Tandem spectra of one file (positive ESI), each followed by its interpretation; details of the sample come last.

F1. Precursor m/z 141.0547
tall [above 20% of base peak]	71.0495 [C4H7O+ loss of C3H2O2]
medium [5-20%]	67.0546 [C5H7+ loss of C2H2O3] / 72.0811 / 81.0701 / 95.0492 [C6H7O+ loss of CH2O2] / 95.0856 / 113.0597 [C6H9O2+ loss of CO]
short [below 5%]	56.9653 / 71.0858 / 72.0527 / 95.0128 / 97.0648 / 99.0441 [C5H7O2+ loss of C2H2O] / 99.0805 / 113.9637 / 114.0914 / 123.0805 / 141.0547 [precursor]
-> C7H9O3+; most likely C7H8O3 as [M+H]+. No structure assigned. Estimated probability 0.75. Observed at 1.1 min.

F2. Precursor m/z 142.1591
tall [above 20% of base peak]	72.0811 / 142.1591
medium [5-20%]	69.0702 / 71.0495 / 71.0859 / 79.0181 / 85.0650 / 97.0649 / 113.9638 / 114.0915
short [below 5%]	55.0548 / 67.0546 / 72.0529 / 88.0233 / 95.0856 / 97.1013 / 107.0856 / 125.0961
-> Tentative composition C9H20N+. Observed at 1.0 min.

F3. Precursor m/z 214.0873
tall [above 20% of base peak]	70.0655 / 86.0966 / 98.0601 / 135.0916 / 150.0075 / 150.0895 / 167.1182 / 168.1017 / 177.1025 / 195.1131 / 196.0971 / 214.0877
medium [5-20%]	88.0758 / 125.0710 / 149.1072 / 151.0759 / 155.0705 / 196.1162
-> Tentative composition C8H17NNaO2S+. This ion alone may not settle the call. Observed at 1.1 min.

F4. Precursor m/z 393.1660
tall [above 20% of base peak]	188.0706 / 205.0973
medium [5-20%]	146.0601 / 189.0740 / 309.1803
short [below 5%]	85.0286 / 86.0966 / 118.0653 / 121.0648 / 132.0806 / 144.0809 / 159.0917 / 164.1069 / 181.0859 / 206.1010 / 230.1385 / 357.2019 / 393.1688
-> Tentative formulas, best first: C19H25N2O7+ 0.50. Observed at 1.0 min.

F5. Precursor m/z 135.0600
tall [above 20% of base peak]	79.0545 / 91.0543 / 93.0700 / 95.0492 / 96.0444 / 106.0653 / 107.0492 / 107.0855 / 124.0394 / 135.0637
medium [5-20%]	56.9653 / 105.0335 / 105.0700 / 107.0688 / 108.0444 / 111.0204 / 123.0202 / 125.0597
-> Unknown. Observed at 1.0 min.

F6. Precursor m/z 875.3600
tall [above 20% of base peak]	126.0550 [C6H8NO2+] / 138.0550 [C7H8NO2+] / 144.0656 [C6H10NO3+] / 186.0761 [C8H12NO4+] / 204.0868 [C8H14NO5+] / 219.1341 [C9H19N2O4+]
medium [5-20%]	60.0449 [C2H6NO+] / 84.0446 [C4H6NO+] / 121.0283 [C7H5O2+] / 132.1019 [C6H14NO2+] / 167.0342 [C8H7O4+] / 168.0656 [C8H10NO3+] / 173.1286 [C8H17N2O2+] / 274.0918 [C11H16NO7+] / 292.1020 [C11H18NO8+] / 366.1395 [C14H24NO10+] / 422.2138 [C17H32N3O9+]
short [below 5%]	197.0444 [C9H9O5+]
-> Tentative composition C34H59N4O22+. Estimated probability 0.68. Observed at 1.0 min.

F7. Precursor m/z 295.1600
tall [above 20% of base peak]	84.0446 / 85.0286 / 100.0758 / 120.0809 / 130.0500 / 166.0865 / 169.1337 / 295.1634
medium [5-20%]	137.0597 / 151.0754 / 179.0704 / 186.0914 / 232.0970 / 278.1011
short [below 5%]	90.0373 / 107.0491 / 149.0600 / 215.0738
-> By mass alone: 169.1337 C9H17N2O+, 130.0500 C5H8NO3+, 120.0809 C8H10N+, 100.0758 C5H10NO+, 85.0286 C4H5O2+, 84.0446 C4H6NO+. Tentative formulas, best first: C10H23N4O6+ 0.10. Observed at 1.1 min.

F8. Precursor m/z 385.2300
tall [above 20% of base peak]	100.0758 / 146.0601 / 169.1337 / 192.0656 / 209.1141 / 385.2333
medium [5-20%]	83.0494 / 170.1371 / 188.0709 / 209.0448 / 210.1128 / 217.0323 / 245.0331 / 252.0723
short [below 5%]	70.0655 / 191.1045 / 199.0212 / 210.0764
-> By mass alone: 169.1337 C9H17N2O+, 100.0758 C5H10NO+, 83.0494 C5H7O+. Observed at 1.0 min.

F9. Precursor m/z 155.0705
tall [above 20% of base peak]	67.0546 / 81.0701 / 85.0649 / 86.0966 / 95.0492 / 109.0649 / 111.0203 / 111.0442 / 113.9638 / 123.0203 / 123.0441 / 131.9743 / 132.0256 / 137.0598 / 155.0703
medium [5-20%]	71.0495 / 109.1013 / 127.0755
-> Mass differences fit H2O to 137.0598, CH4O to 123.0441, CH2O2 to 109.0649, C2H2O3 to 81.0701. By mass alone: 127.0755 C7H11O2+, 123.0441 C7H7O2+, 111.0442 C6H7O2+, 109.0649 C7H9O+, 95.0492 C6H7O+, 85.0649 C5H9O+, 81.0701 C6H9+, 71.0495 C4H7O+, 67.0546 C5H7+. Observed at 1.1 min.

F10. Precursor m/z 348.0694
tall [above 20% of base peak]	172.0370 [C8H7NNaO2+] / 348.0695 [precursor]
medium [5-20%]	86.0966 / 155.0704 [C8H11O3+] / 171.0651 [C8H11O4+]
short [below 5%]	85.0285 [C4H5O2+] / 111.0442 / 139.0391 / 156.0416 / 171.0772 / 173.0405 / 189.0871 / 195.0653 / 199.0217 / 215.1393 / 217.0820 / 236.0676 / 257.1493
-> C14H15NNaO8+; most likely C14H15NO8 as [M+Na]+. No structure assigned. Likely class: Organooxygen compounds. Estimated probability 0.87. Observed at 1.0 min.

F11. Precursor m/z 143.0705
tall [above 20% of base peak]	71.0495 [C4H7O+ loss of C3H4O2] / 72.0811 / 85.0649 [C5H9O+ loss of C2H2O2] / 107.0856 / 125.0961 / 143.0704 [precursor]
medium [5-20%]	55.0548 [C4H7+ loss of C3H4O3] / 69.0703 [C5H9+ loss of C2H2O3] / 73.0651 [C4H9O+ loss of C3H2O2] / 83.0493 [C5H7O+ loss of C2H4O2] / 84.9598 / 97.0649 [C6H9O+ loss of CH2O2] / 97.1012 / 111.0441 [C6H7O2+ loss of CH4O] / 114.0914 / 123.0203 / 126.0914 / 132.0256
-> Tentative composition C7H11O3+. Estimated probability 0.54. Observed at 1.0 min.

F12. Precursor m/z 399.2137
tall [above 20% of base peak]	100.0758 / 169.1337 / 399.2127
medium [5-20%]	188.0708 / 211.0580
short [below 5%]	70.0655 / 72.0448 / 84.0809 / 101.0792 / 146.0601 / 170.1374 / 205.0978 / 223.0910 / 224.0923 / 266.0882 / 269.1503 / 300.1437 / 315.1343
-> By mass alone: 169.1337 C9H17N2O+, 100.0758 C5H10NO+. Tentative formulas, best first: C19H31N2O7+ 0.41; C20H27N6O3+ 0.15. Observed at 1.0 min.

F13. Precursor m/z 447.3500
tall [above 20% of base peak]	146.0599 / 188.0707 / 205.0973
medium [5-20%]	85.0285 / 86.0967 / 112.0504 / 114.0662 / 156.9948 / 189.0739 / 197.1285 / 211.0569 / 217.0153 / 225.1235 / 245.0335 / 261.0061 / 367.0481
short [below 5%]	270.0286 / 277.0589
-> By mass alone: 114.0662 C4H8N3O+, 112.0504 C4H6N3O+, 86.0967 C5H12N+, 85.0285 C4H5O2+. Observed at 1.1 min.

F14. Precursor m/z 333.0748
tall [above 20% of base peak]	141.0117 [C5H5N2OS+] / 169.0068 [C6H5N2O2S+] / 201.0329 [C7H9N2O3S+ (*n1cc(CC(=O)OC)c(=O)[nH]c1=S)]
medium [5-20%]	72.0811 [C4H10N+] / 85.0286 [C4H5O2+] / 86.0966 [C5H12N+] / 129.0547 [C6H9O3+] / 175.0868 [C10H11N2O+] / 187.1078 [C8H15N2O3+] / 213.0758 [C10H13O5+] / 221.0925 [C11H13N2O3+]
short [below 5%]	60.0813 / 100.0394 / 111.0442 / 137.0599 / 156.1021 [C8H14NO2+] / 157.0499 [C7H9O4+] / 170.0104
-> Likely COC(=O)Cc1cn(C2OC(CO)C(O)C2O)c(=S)[nH]c1=O (C12H16N2O7S, [M+H]+). Likely class: Pyrimidine nucleosides. Estimated probability 0.74. Observed at 1.1 min.
Structure candidates, most likely first: COC(=O)Cc1cn(C2OC(CO)C(O)C2O)c(=S)[nH]c1=O as [M+H]+: 74%; COC(=O)CSc1[nH]c(=O)cc[n+]1C1OC(CO)C(O)C1O as [M+H]+: 4%; something else: 22%

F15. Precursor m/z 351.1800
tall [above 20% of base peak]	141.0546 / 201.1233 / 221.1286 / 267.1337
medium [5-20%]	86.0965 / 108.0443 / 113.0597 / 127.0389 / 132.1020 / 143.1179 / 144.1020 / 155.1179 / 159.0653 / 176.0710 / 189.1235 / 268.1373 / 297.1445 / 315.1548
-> Tentative composition C19H27O6+. This spectrum alone may not be enough to confirm it. Much of the strong signal is not assigned to this ion. Observed at 1.0 min.

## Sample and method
Sample origin: Homo sapiens
Instrument: Q Exactive
Run details: extract: methanol; clinical group: healthy; method: C18 positive ESI, Q Exactive; material: urine
Project: Amerindians UrbanizationGradient
Tags: feces, urine, skin, urban
